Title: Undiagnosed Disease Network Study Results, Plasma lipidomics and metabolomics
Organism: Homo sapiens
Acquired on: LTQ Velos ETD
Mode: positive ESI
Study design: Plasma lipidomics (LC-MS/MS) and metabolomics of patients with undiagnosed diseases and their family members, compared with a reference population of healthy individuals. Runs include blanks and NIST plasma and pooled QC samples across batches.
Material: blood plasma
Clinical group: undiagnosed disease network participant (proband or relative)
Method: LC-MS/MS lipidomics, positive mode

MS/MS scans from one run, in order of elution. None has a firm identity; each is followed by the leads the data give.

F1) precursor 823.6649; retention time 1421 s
(146.9819,16) [C2H5NaO4P+],(600.6085,3)
(618.6194,3),(640.6013,100)
(641.6043,34),(764.5935,43) [C43H84NNaO6P+]
(765.5972,17),(823.6677,3) [precursor]
C46H93N2NaO6P+; most likely C46H93N2O6P as [M+Na]+. No structure assigned. Likely class: Sphingolipids. Estimated probability 0.90.

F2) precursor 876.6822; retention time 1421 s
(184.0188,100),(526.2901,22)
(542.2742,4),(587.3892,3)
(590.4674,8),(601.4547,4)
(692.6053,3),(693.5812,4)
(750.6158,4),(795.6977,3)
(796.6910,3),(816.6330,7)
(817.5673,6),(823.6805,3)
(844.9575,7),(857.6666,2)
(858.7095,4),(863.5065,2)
Ion formula probably C52H95NO7P+. This scan alone may not settle the call. Some main peaks are unassigned, so the spectrum may be mixed.

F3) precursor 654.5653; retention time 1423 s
(95.0854,14) [C7H11+],(97.1010,7) [C7H13+]
(109.1011,11) [C8H13+],(111.1168,5) [C8H15+]
(121.1012,9) [C9H13+],(123.1168,8) [C9H15+]
(135.1170,10) [C10H15+],(137.1325,6) [C10H17+]
(149.1326,4) [C11H17+],(219.2110,7) [C16H27+]
(237.2216,19) [C16H29O+],(239.2371,10) [C16H31O+]
(265.2525,5) [C18H33O+],(355.2848,24) [C21H39O4+]
(381.3001,100) [C23H41O4+],(383.3157,77) [C23H43O4+]
(409.3316,29) [C25H45O4+],(549.4880,78) [C35H65O4+]
Ion formula probably C39H76NO6+.

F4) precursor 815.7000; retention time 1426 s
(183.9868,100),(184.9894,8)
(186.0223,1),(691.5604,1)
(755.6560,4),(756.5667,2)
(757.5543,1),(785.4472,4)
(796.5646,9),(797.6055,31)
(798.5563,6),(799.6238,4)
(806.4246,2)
Ion formula probably C47H96N2O6P+. This scan alone may not settle the call.

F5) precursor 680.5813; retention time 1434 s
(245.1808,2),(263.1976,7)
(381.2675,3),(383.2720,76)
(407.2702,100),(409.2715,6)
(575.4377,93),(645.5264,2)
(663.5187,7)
Ion formula probably C41H78NO6+. This scan alone may not settle the call. Some main peaks are unassigned, so the spectrum may be mixed.

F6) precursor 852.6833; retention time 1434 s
(184.0510,100) [C12H8O2+•],(566.5392,3)
(669.6046,2),(792.6296,10)
(793.6458,5) [C48H90O6P+],(834.6632,2)
Ion formula probably C50H95NO7P+. This scan alone may not settle the call. Estimated probability 0.72.

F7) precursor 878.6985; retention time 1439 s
(184.0073,100),(184.9852,1)
(592.5391,4),(694.5745,6) [C38H81NO7P+]
(695.6234,10),(817.6713,2)
(818.6100,29),(819.5504,20)
(820.6897,8),(829.2481,1)
(842.7435,2),(860.6770,3)
(861.6595,3)
A weak lead: PC 44:3, C52H98NO8P, [M+H-H2O]+. This scan alone may not settle the call. Estimated probability 0.67.

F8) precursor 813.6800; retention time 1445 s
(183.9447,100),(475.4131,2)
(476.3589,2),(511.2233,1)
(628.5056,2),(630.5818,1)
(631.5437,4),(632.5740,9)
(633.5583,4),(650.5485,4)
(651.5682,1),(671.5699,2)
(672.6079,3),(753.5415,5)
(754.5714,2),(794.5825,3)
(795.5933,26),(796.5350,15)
Ion formula probably C47H94N2O6P+. This scan alone may not settle the call. Some main peaks are unassigned, so the spectrum may be mixed.

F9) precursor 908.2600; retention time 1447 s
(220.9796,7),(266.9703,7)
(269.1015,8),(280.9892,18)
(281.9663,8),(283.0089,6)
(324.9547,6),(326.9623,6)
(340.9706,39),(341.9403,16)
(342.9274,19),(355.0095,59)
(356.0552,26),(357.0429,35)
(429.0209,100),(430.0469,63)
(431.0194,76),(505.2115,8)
Reads as siloxane background ion. This scan alone may not settle the call. Estimated probability 0.93.

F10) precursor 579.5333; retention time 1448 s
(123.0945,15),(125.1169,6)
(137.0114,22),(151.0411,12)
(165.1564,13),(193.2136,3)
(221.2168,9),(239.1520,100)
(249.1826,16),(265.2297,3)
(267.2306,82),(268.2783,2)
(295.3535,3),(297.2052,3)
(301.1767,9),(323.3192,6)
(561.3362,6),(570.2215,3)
The ion is C37H71O4+. This scan alone may not settle the call. Some main peaks are unassigned, so the spectrum may be mixed.

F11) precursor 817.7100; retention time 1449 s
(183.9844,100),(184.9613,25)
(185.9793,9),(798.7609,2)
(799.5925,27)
Ion formula probably C47H98N2O6P+. This scan alone may not settle the call. Some main peaks are unassigned, so the spectrum may be mixed.

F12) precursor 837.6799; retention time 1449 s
(146.9818,11) [C2H5NaO4P+],(614.6238,2)
(632.6348,3),(654.6158,100)
(655.6225,4),(778.6085,47) [C44H86NNaO6P+]
(779.6166,2),(837.6829,4) [precursor]
Probably SM 42:1;O2, C47H95N2O6P, as [M+Na]+. Estimated probability 0.83.

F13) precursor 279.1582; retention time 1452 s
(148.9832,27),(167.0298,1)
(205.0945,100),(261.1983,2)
The ion is C16H23O4+. This scan alone may not settle the call. Some main peaks are unassigned, so the spectrum may be mixed.

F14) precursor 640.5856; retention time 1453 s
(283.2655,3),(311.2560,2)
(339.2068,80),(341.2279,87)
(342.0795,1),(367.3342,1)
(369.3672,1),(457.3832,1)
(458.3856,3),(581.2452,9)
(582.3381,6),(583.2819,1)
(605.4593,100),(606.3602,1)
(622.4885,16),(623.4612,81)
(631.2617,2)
Ion formula probably C39H78NO5+. Some main peaks are unassigned, so the spectrum may be mixed.

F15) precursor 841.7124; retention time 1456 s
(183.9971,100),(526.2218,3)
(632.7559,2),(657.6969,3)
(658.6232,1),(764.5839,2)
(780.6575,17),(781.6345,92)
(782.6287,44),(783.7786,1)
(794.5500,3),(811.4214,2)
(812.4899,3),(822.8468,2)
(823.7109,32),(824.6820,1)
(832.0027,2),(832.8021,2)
The ion is C49H98N2O6P+. This scan alone may not settle the call.

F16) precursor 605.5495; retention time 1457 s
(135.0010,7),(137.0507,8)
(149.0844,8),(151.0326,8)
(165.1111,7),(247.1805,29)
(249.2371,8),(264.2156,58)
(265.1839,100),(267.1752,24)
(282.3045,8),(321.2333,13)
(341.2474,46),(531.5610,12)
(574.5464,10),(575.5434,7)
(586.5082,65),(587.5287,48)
The ion is C39H73O4+. This scan alone may not settle the call. Some main peaks are unassigned, so the spectrum may be mixed.

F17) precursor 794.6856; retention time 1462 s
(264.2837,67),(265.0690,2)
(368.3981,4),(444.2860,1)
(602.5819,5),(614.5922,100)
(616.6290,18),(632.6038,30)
The ion is C48H92NO7+. This scan alone may not settle the call.

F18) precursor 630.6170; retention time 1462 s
(252.2686,13) [C17H34N+],(264.2685,100) [C18H34N+]
(282.2792,20) [C18H36NO+],(612.6074,2)
(630.6184,1) [precursor]
A weak lead: Cer 42:2;O2, C42H81NO3, [M+H-H2O]+. Estimated probability 0.67.

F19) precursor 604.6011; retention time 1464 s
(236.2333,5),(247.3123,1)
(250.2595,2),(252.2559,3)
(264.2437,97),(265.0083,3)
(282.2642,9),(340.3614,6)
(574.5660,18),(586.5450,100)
Ion formula probably C40H78NO2+. Estimated probability 0.74.

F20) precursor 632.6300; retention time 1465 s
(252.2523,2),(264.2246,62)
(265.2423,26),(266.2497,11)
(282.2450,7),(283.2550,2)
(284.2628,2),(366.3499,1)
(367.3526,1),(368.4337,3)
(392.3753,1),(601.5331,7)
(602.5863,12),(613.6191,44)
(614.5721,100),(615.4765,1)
The ion is C42H82NO2+. This scan alone may not settle the call. Some main peaks are unassigned, so the spectrum may be mixed.

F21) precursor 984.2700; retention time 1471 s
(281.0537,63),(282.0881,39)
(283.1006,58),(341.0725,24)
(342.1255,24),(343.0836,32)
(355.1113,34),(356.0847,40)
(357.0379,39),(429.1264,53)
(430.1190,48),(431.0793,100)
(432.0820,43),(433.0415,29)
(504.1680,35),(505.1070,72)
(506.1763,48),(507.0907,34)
Reads as siloxane background ion. This scan alone may not settle the call. Estimated probability 0.89.

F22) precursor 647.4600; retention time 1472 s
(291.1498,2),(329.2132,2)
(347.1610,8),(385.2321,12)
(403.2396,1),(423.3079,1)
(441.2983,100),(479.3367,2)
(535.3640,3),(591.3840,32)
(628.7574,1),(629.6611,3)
Ion formula probably C42H64O3P+. This scan alone may not settle the call. Some main peaks are unassigned, so the spectrum may be mixed.

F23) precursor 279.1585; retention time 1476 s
(143.9616,1),(149.0233,100) [C8H5O3+]
C16H23O4+; most likely C16H22O4 as [M+H]+. No structure assigned. Estimated probability 0.77.
Chance of each structure for C16H22O4 [M+H]+: Dibutyl phthalate, CCCCOC(=O)c1ccccc1C(=O)OCCCC (0.27) | Diisobutyl phthalate, CC(C)COC(=O)c1ccccc1C(=O)OCC(C)C (0.07) | Octyl hydrogen phthalate, CCCCCCCCOC(=O)c1ccccc1C(=O)O (0.06) | MEHP, CCCCC(CC)COC(=O)c1ccccc1C(=O)O (0.05) | not listed (0.55)

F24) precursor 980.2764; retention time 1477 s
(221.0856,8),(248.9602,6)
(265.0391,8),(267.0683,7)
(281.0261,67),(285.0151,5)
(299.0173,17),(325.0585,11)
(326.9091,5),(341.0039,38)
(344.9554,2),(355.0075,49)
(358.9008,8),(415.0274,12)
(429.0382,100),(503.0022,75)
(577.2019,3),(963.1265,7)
Reads as siloxane background ion. This scan alone may not settle the call. Estimated probability 0.93.

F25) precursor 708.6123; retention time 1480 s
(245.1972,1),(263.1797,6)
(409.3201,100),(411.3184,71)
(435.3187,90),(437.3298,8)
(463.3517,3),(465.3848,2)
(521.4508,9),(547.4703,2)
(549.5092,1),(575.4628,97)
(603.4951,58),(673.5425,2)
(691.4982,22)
Ion formula probably C43H82NO6+. Some main peaks are unassigned, so the spectrum may be mixed.
